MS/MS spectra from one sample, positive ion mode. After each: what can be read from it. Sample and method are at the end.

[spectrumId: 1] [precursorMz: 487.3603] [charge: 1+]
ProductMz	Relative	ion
305.1548	130	C12H26NaO7+
305.1902	12
487.3607	1000	precursor
Result: Ion C25H52NaO7+, likely [M+Na]+ of C25H52O7; structure open. A better scan would help confirm this. Estimated probability 0.80. Observed at 575 s.
Candidates for C25H52O7 [M+Na]+, with the chance of each: CCCCCCCCCCCCCOCCOCCOCCOCCOCCOCCO (0.13); CCCCCCCCCCCC(C)OCCOCCOCCOCCOCCOCCO (in silico) (0.04); not listed (0.83)

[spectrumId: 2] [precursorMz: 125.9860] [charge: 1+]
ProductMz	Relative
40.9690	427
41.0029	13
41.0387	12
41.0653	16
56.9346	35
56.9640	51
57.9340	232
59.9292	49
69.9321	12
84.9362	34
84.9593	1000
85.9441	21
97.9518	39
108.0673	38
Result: Likely inorganic or metal-containing ion. A better scan would help confirm this. Estimated probability 0.78. Observed at 593 s.

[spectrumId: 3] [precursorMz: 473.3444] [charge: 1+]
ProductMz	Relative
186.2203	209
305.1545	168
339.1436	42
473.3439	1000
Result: Best ion formula, uncertain: C24H50NaO7+. A better scan would help confirm this. Observed at 577 s.

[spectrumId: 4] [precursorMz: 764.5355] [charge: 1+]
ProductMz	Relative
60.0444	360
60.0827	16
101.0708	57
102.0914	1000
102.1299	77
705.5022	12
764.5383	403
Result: Low-mass fragments fit 101.0708 C4H9N2O+, 60.0444 C2H6NO+. No formula scored well. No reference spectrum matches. Observed at 526 s.

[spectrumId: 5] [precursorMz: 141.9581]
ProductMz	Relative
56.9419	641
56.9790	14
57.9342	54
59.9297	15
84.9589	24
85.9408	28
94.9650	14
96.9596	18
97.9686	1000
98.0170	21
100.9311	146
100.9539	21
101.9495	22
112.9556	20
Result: Likely inorganic or metal-containing ion. Estimated probability 0.80. Observed at 599 s.

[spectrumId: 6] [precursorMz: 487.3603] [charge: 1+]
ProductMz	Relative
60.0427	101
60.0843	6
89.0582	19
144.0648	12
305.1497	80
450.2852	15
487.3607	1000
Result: Best ion formula, uncertain: C25H52NaO7+. A better scan would help confirm this. Observed at 544 s.

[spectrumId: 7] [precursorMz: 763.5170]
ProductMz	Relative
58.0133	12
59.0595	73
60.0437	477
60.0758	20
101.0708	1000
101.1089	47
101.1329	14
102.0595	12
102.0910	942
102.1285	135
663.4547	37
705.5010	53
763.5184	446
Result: Low-mass fragments fit 102.1285 C6H16N+, 101.0708 C4H9N2O+, 60.0437 C2H6NO+, 59.0595 C2H7N2+. No formula scored well. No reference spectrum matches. Observed at 522 s.

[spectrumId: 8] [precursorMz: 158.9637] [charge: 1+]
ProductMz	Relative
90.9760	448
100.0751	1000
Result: Likely inorganic or metal-containing ion. A better scan would help confirm this. Estimated probability 0.65. Observed at 588 s.

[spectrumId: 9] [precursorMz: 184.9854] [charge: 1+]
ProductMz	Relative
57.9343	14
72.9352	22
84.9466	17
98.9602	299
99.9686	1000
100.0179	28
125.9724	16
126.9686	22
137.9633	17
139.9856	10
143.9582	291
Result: Likely inorganic or metal-containing ion. Estimated probability 0.80. Observed at 590 s.

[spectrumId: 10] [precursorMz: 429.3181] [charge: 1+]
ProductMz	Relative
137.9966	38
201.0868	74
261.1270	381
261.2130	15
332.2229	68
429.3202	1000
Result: Ion formula C22H46NaO6+; adduct and structure open. A better scan would help confirm this. Observed at 579 s.

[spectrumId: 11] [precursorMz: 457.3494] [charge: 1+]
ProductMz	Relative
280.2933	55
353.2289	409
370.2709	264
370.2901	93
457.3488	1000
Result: Best ion formula, uncertain: C24H50NaO6+. A better scan would help confirm this. Observed at 564 s.

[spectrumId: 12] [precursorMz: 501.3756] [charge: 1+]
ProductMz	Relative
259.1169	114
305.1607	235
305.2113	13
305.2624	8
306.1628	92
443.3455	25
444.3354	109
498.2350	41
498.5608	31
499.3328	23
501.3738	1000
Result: Best ion formula, uncertain: C26H54NaO7+. A better scan would help confirm this. Observed at 583 s.

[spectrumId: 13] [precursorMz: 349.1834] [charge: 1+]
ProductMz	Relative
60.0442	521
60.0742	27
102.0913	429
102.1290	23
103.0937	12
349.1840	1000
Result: Low-mass fragments fit 60.0442 C2H6NO+. No formula scored well. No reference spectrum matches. Observed at 584 s.

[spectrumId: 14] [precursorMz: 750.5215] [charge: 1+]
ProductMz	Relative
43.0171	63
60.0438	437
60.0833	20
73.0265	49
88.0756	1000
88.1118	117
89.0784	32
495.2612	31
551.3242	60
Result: Low-mass fragments fit 88.1118 C5H14N+, 88.0756 C4H10NO+, 60.0438 C2H6NO+, 43.0171 C2H3O+. No formula scored well. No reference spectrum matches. Observed at 522 s.

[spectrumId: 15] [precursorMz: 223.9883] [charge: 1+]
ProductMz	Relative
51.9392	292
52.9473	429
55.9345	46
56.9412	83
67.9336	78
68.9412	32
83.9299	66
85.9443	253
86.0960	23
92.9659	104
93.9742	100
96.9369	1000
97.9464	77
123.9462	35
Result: Likely inorganic or metal-containing ion. Estimated probability 0.80. Observed at 591 s.

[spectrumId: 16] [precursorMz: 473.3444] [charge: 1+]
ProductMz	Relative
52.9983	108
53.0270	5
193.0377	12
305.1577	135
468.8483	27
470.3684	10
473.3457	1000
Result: Best ion formula, uncertain: C24H50NaO7+. A better scan would help confirm this. Observed at 545 s.

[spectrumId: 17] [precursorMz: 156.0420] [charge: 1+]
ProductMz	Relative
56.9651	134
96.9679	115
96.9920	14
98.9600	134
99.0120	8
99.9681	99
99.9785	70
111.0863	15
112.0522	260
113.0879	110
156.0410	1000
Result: Ion formula C3H11NO4P+; adduct and structure open. A better scan would help confirm this. Observed at 590 s.

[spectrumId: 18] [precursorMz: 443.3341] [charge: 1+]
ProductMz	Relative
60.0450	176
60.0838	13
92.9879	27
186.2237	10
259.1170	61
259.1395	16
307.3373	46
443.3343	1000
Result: Best ion formula, uncertain: C23H48NaO6+. A better scan would help confirm this. Observed at 581 s.

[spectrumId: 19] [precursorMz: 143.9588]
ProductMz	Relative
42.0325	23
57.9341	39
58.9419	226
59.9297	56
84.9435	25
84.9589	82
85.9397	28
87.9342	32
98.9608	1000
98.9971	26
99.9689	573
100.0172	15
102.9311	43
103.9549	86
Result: Likely inorganic or metal-containing ion. Estimated probability 0.80. Observed at 593 s.

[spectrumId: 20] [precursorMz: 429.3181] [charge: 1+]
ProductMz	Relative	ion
196.8736	51
255.2822	122
261.1301	1000	C10H22NaO6+
355.8651	56
414.3899	441
414.5008	35
429.3146	394	precursor
Result: Best ion formula, uncertain: C22H46NaO6+. A better scan would help confirm this. Estimated probability 0.79. Observed at 533 s.

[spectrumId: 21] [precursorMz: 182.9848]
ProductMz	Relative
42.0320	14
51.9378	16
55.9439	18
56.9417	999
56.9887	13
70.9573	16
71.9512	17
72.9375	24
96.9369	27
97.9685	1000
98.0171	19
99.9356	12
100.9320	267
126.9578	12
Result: Likely iron adduct ion: FeC5H7N2O2+. Estimated probability 0.81. Observed at 597 s.

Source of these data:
Organism or sample type: Thapsia garganica
Preparation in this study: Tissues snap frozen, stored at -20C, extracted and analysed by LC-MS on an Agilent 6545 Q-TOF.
Data set: Thapsia Chemical Defense
